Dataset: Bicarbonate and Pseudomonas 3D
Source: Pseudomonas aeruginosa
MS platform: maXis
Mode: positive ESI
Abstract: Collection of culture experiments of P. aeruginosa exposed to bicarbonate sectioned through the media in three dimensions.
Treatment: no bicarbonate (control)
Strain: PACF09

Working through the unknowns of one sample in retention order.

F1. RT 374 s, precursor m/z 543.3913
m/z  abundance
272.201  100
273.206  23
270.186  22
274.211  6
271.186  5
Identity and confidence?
Ion formula probably C36H51N2O2+. Confidence 0.82.
Peaks:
- 270.186 = C18H24NO+
- 272.201 = C18H26NO+

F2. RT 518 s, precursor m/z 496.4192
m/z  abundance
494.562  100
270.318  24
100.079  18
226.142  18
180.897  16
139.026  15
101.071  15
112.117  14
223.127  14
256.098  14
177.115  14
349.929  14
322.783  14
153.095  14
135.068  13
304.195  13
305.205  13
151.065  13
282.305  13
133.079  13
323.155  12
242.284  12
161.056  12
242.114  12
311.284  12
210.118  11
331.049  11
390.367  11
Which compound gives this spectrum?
Low-mass fragments fit 101.071 C4H9N2O+.

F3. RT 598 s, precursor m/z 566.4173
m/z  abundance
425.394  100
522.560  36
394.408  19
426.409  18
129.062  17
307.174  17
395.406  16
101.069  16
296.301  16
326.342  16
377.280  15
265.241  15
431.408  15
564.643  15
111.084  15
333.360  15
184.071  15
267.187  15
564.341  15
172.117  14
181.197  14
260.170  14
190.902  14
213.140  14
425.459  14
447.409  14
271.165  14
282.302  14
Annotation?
Ion formula probably C29H61NO7P+.

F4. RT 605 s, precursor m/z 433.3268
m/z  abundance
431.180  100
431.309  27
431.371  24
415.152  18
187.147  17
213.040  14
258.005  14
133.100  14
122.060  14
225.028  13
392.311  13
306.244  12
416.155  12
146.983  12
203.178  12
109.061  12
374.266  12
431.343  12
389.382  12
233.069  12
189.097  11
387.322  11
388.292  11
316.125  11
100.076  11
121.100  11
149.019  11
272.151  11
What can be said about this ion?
Losses from the precursor: CH2O2 to 387.322. Low-mass fragments fit 100.076 C5H10NO+.

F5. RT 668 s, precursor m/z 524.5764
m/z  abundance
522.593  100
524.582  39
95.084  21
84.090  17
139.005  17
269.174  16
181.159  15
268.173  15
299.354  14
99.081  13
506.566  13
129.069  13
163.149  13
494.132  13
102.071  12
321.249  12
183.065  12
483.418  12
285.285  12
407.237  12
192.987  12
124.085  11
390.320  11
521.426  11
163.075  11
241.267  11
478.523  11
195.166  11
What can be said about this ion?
Losses from the precursor: H2O to 506.566. Low-mass fragments fit 163.149 C12H19+, 129.069 C10H9+.

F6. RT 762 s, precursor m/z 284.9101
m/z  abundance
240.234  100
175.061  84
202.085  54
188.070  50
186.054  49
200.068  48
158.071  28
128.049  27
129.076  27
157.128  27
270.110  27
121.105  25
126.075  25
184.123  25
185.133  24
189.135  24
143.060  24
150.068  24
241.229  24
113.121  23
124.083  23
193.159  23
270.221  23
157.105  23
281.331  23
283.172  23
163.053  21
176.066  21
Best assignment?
Unknown.

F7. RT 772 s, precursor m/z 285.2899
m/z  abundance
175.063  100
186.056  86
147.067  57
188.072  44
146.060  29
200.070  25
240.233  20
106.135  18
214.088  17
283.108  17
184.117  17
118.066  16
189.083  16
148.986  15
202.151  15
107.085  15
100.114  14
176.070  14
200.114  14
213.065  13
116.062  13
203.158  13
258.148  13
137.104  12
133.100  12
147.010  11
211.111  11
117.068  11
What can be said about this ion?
Unassigned.
